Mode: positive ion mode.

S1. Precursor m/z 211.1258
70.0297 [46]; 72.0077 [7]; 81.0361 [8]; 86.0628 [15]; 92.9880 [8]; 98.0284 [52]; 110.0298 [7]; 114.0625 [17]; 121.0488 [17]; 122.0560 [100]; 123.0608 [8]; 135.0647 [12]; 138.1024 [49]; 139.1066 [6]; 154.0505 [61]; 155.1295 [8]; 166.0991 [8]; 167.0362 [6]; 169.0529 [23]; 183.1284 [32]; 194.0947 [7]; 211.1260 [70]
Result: Unassigned. RT = 4.2 min

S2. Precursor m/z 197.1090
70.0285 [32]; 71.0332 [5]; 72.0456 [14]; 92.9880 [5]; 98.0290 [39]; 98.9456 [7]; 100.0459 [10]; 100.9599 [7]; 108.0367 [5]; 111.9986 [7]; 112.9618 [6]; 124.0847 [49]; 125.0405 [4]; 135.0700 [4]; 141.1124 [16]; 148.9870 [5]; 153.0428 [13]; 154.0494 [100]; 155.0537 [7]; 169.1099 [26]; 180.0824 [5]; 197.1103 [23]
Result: No confident match or formula. RT = 4.2 min

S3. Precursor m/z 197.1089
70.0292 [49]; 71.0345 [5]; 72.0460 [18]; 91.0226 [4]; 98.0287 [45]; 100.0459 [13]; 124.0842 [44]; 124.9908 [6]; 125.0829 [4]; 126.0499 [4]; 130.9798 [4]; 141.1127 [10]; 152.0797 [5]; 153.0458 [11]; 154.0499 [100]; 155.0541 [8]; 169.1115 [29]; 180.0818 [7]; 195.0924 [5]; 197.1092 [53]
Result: No confident match or formula. RT = 4.2 min

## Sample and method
Species: Staphylococcus sp.
Mass spectrometer: impact HD
Study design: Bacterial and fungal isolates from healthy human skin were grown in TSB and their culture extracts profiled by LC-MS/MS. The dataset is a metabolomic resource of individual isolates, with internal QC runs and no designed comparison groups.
Extract: SPE HLB, 100% MeOH elution
Material: culture extract of skin isolate
Setting: human skin isolate
Medium: TSB
Data set: Human Skin Microbiome Isolates
Repository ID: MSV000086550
